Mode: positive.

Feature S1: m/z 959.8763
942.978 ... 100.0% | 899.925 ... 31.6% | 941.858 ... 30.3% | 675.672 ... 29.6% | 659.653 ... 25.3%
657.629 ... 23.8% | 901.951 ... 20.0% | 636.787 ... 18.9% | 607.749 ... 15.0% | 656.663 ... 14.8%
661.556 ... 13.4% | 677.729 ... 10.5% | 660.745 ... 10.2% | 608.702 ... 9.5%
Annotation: Tentative composition C60H115N2O6+. Another ion of the same compound would help confirm this. Observed at 28.9 min.

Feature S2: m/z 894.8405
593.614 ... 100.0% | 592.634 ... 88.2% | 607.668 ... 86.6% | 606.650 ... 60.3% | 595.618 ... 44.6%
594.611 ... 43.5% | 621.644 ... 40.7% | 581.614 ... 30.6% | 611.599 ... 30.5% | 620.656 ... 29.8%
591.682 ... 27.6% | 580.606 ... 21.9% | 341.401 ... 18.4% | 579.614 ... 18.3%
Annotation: The ion is C56H110NO6+. What was isolated is the M+2 isotope of that ion. Observed at 28.9 min.

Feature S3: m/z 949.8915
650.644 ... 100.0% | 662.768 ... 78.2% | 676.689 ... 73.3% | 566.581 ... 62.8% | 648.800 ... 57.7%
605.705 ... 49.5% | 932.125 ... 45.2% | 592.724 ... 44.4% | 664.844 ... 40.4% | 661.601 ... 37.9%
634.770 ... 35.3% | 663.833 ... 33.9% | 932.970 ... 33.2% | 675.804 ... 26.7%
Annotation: Tentative composition C59H117N2O6+. Another ion of the same compound would help confirm this. Observed at 29.6 min.

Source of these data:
Organism: Homo sapiens
Instrument: LTQ Orbitrap Velos
Study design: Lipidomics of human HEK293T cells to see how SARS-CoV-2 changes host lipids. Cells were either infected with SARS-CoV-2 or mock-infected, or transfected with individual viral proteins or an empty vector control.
This injection: strain: HEK293T; treatment: viral protein NSP1 plasmid; time: 48 h; material: cells
Title: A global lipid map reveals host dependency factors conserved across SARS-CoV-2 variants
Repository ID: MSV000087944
